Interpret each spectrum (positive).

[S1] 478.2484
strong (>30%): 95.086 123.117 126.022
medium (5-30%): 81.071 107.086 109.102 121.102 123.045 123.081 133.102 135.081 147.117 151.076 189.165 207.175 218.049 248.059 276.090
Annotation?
Fragment formulas: 189.165 C14H21+, 126.022 C2H8NO3S+, 123.117 C9H15+, 95.086 C7H11+. Tentative composition C22H40NO8S+. Estimated probability 0.78. tR 1166 s.

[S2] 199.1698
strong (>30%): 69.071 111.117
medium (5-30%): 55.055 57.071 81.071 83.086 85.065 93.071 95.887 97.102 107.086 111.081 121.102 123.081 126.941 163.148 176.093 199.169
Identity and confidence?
Likely formula C12H22O2 ([M+H]+, ion C12H23O2+). Estimated probability 0.85. tR 1166 s.

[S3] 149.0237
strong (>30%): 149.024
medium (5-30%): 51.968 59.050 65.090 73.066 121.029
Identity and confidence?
Precursor loses CO to 121.029. Tentative composition C8H5O3+. tR 1180 s.

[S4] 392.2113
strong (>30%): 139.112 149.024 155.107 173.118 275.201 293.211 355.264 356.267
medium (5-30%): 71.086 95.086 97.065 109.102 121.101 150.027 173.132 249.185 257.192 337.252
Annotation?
By mass alone: 173.118 C9H17O3+, 155.107 C9H15O2+, 121.101 C9H13+, 109.102 C8H13+, 97.065 C6H9O+, 95.086 C7H11+, 71.086 C5H11+. No formula scored well. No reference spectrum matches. tR 1159 s.

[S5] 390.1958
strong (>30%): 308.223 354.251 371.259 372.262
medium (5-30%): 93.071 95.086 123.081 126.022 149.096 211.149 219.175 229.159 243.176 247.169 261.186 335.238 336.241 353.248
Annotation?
By mass alone: 123.081 C8H11O+, 95.086 C7H11+, 93.071 C7H9+. No formula scored well. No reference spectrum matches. tR 1163 s.

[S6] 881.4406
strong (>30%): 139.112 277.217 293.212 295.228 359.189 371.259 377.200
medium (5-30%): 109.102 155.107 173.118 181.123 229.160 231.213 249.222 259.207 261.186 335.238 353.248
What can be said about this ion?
By mass alone: 139.112 C9H15O+, 109.102 C8H13+. No formula scored well. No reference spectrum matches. tR 1160 s.

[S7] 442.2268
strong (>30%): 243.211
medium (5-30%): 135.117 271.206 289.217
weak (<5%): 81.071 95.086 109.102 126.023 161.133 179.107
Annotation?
Peaks explained: 289.217 C19H29O2+, 271.206 C19H27O+, 243.211 C18H27+. Tentative composition C22H36NO6S+. Estimated probability 0.65. tR 1165 s.

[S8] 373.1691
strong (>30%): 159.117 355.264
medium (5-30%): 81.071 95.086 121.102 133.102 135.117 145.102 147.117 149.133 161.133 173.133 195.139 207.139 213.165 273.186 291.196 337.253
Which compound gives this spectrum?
By mass alone: 173.133 C13H17+, 161.133 C12H17+, 159.117 C12H15+, 149.133 C11H17+, 147.117 C11H15+, 135.117 C10H15+, 95.086 C7H11+, 81.071 C6H9+. No formula scored well. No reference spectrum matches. tR 1158 s.

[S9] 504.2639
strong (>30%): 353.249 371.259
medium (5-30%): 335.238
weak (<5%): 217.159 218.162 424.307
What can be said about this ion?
Main product ions: 424.307 C24H42NO5+, 217.159 C15H21O+. Tentative composition C24H42NO8S+. tR 1177 s.

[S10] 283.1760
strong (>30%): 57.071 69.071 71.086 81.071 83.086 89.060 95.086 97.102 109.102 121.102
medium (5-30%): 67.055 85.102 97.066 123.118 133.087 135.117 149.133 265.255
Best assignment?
Assigned ions: 109.102 C8H13+, 95.086 C7H11+, 89.060 C4H9O2+, 83.086 C6H11+, 81.071 C6H9+, 69.071 C5H9+. Likely formula C12H26O7 ([M+H]+, ion C12H27O7+). Estimated probability 0.76. tR 1169 s.
Ranked candidates for C12H26O7 [M+H]+: Hexaethylene glycol, OCCOCCOCCOCCOCCOCCO (29%) | not listed (71%)

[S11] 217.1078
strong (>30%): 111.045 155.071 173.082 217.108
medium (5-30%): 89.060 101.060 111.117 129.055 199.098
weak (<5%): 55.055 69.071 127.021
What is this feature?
[M+H]+ of C10H16O5; best candidate, uncertain: Lactone G (AA-DEG), O=C1CCCCC(=O)OCCOCCO1. This scan alone may not settle the call. Estimated probability 0.55. tR 1176 s.
Ranked candidates for C10H16O5 [M+H]+: Lactone G (AA-DEG), O=C1CCCCC(=O)OCCOCCO1 (55%) | not listed (45%)

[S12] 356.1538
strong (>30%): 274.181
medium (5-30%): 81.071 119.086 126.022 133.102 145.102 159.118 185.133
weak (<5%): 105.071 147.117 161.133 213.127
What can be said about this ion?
Tentative composition C17H26NO5S+. This scan alone may not settle the call. Estimated probability 0.69. tR 1162 s.

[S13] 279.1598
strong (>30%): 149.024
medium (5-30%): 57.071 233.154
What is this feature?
Precursor loses CH2O2 to 233.154. Peaks explained: 233.154 C15H21O2+, 149.024 C8H5O3+. Tentatively Dibutyl phthalate, CCCCOC(=O)c1ccccc1C(=O)OCCCC or a related isomer (C16H22O4, [M+H]+). Estimated probability 0.66. tR 1172 s.
Ranked candidates for C16H22O4 [M+H]+: Dibutyl phthalate, CCCCOC(=O)c1ccccc1C(=O)OCCCC (66%) | Diisobutyl phthalate, CC(C)COC(=O)c1ccccc1C(=O)OCC(C)C (8%) | not listed (26%)

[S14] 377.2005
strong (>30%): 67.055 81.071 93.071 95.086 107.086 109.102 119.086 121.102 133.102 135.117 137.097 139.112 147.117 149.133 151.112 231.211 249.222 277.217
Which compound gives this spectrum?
By mass alone: 135.117 C10H15+, 121.102 C9H13+, 119.086 C9H11+, 109.102 C8H13+, 95.086 C7H11+, 93.071 C7H9+, 81.071 C6H9+, 67.055 C5H7+. Formula candidates: C18H33O6S+ 0.19. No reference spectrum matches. tR 1162 s.

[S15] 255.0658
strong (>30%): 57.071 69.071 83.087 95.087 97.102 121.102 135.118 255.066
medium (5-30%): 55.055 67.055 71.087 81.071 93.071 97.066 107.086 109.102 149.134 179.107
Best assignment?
By mass alone: 97.066 C6H9O+, 95.087 C7H11+, 83.087 C6H11+, 81.071 C6H9+, 71.087 C5H11+, 69.071 C5H9+, 67.055 C5H7+, 57.071 C4H9+. No formula scored well. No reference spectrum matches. tR 1178 s.

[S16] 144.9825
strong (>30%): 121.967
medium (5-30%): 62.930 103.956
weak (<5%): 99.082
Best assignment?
Reads as inorganic or metal-containing ion. This scan alone may not settle the call. Estimated probability 0.78. tR 1178 s.

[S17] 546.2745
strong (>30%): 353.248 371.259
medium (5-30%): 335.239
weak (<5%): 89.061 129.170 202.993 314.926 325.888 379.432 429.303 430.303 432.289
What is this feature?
Likely formula C26H40O9S ([M+NH4]+, ion C26H44NO9S+). Class: Steroids and steroid derivatives. Estimated probability 0.77. tR 1170 s.
Ranked candidates for C26H40O9S [M+NH4]+: CC(=O)OC1CC2C(C(OS(=O)(=O)O)CC3CC(=O)CCC32C)C2CCC(C(C)CCC(=O)O)C12C (21%) | CC(=O)OC1CC2CC(=O)CCC2(C)C2CC(OS(=O)(=O)O)C3(C)C(C(C)CCC(=O)O)CCC3C12 (18%) | not listed (61%)

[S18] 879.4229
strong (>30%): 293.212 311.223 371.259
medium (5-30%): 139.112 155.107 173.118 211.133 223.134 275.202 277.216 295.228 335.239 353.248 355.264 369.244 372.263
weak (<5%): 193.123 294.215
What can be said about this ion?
By mass alone: 173.118 C9H17O3+, 139.112 C9H15O+. No formula scored well. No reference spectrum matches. tR 1161 s.

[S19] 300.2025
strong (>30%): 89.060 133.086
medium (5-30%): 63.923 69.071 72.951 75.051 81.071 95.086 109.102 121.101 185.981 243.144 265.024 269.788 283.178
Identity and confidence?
Assigned ions: 133.086 C6H13O3+, 109.102 C8H13+, 95.086 C7H11+, 89.060 C4H9O2+. Likely Hexaethylene glycol, OCCOCCOCCOCCOCCOCCO (C12H26O7, [M+NH4]+). Estimated probability 0.87. tR 1187 s.
Ranked candidates for C12H26O7 [M+NH4]+: Hexaethylene glycol, OCCOCCOCCOCCOCCOCCO (87%) | not listed (13%)

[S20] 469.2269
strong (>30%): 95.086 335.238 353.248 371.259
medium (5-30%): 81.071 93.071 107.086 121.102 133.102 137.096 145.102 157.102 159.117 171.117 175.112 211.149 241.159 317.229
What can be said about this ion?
Tentative composition C24H37O7S+. Estimated probability 0.59. tR 1164 s.
Ranked candidates for C24H38O8S [M+H-H2O]+: CC(CCC(=O)O)C1CCC2C3C(OS(=O)(=O)O)CC4CC(=O)CCC4(C)C3CC(O)C12C (29%) | not listed (71%)

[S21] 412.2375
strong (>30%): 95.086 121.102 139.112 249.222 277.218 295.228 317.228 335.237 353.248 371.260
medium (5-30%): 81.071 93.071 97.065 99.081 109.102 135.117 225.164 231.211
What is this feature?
By mass alone: 135.117 C10H15+, 121.102 C9H13+, 109.102 C8H13+, 99.081 C6H11O+, 97.065 C6H9O+, 95.086 C7H11+, 93.071 C7H9+, 81.071 C6H9+. No formula scored well. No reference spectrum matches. tR 1160 s.

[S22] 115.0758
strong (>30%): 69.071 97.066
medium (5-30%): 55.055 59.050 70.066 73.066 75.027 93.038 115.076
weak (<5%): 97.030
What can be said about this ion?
Precursor loses H2O to 97.066, C2H2O to 73.066, CH2O2 to 69.071, C2H4O2 to 55.055. Likely formula C6H10O2 ([M+H]+, ion C6H11O2+). This scan alone may not settle the call. Estimated probability 0.91. tR 1187 s.
Ranked candidates for C6H10O2 [M+H]+: hex-4-enoic acid, CC=CCCC(=O)O (6%) | 4-methyl-4-pentenoic acid, C=C(C)CCC(=O)O (5%) | Hexane-2,5-dione, CC(=O)CCC(C)=O (4%) | not listed (85%)

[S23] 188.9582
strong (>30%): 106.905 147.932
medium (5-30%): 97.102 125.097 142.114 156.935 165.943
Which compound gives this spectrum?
Reads as inorganic or metal-containing ion. Estimated probability 0.80. tR 1174 s.

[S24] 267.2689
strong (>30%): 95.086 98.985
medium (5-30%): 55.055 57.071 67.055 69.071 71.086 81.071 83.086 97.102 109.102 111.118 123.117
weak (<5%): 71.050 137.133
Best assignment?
Likely formula C18H34O ([M+H]+, ion C18H35O+). Estimated probability 0.80. tR 1183 s.

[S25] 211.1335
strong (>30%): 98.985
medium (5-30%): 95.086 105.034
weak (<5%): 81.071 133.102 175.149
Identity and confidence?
Likely formula C12H18O3 ([M+H]+, ion C12H19O3+). Some main peaks are unassigned, so the spectrum may be mixed. tR 1170 s.

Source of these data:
Source: Mus musculus
Acquired on: Q-Exactive
Study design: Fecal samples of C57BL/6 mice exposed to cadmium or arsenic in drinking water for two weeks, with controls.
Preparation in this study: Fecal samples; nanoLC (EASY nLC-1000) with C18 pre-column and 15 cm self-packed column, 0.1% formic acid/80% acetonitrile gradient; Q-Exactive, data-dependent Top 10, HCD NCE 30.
Run details: material: feces; method: nanoLC Q-Exactive positive DDA; strain: C57BL/6; medium: drinking water; time: 2 weeks exposure
Project: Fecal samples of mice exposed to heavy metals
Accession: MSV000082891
